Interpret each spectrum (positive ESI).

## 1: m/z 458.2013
103.0537:15.7 <C8H7+>
120.0805:100.0 <C8H10N+>
166.0861:60.4 <C9H12NO2+>
-> Ion formula probably C21H32NO10+. Class: Carboxylic acids and derivatives. Confidence 0.87.

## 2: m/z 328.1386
120.0804:83.3 <C8H10N+>
292.1171:100.0 <C15H18NO5+>
-> Composition C15H22NO7+; not identified further. This scan alone may not settle the call. Confidence 0.92.

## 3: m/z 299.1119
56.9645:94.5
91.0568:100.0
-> Ion formula probably C14H19O7+. This scan alone may not settle the call.

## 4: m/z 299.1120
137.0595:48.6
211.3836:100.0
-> Ion formula probably C14H19O7+. This scan alone may not settle the call.

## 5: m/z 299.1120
91.0567:30.3
137.0595:100.0 <C8H9O2+>
211.3829:50.0
-> Ion formula probably C14H19O7+. Confidence 0.82.

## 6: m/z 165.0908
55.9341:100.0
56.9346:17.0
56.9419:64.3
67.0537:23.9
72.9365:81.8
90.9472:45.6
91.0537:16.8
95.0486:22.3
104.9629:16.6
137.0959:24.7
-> Ion formula probably C10H13O2+. Some main peaks are unassigned, so the spectrum may be mixed.

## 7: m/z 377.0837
145.0283:46.0 <C9H5O2+>
153.0552:73.1 <C8H9O3+>
163.0389:96.7 <C9H7O3+>
177.0543:49.3 <C10H9O3+>
185.0814:96.9 <C9H13O4+>
186.0846:100.0
203.0873:81.8
215.0507:86.5
377.0842:65.2 <C16H18NaO9+ (precursor)>
-> Composition C16H18NaO9+; not identified further. This scan alone may not settle the call. Confidence 0.98.

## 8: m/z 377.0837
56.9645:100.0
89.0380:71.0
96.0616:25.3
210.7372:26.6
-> Composition C16H18NaO9+; not identified further. This scan alone may not settle the call. Some main peaks are unassigned, so the spectrum may be mixed.

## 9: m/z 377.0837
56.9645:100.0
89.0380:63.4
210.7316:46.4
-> Composition C16H18NaO9+; not identified further. This scan alone may not settle the call. Some main peaks are unassigned, so the spectrum may be mixed.

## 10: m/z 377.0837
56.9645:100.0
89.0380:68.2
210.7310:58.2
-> Composition C16H18NaO9+; not identified further. This scan alone may not settle the call. Some main peaks are unassigned, so the spectrum may be mixed.

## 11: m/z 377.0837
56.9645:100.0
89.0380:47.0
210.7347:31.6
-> Composition C16H18NaO9+; not identified further. This scan alone may not settle the call. Some main peaks are unassigned, so the spectrum may be mixed.

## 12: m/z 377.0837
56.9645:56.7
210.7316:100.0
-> Composition C16H18NaO9+; not identified further. This scan alone may not settle the call. Some main peaks are unassigned, so the spectrum may be mixed.

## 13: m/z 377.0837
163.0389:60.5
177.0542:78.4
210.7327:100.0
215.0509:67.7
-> Composition C16H18NaO9+; not identified further.

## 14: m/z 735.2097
185.0418:16.0 <C6H10NaO5+>
379.0992:100.0 <C16H20NaO9+>
-> Composition C32H40NaO18+; not identified further. Confidence 0.96.

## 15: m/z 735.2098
185.0416:17.1 <C6H10NaO5+>
379.0996:100.0 <C16H20NaO9+>
-> Composition C32H40NaO18+; not identified further. Confidence 0.96.

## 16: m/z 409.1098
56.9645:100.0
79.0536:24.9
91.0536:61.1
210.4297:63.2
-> Composition C17H22NaO10+; not identified further. This scan alone may not settle the call. Some main peaks are unassigned, so the spectrum may be mixed.
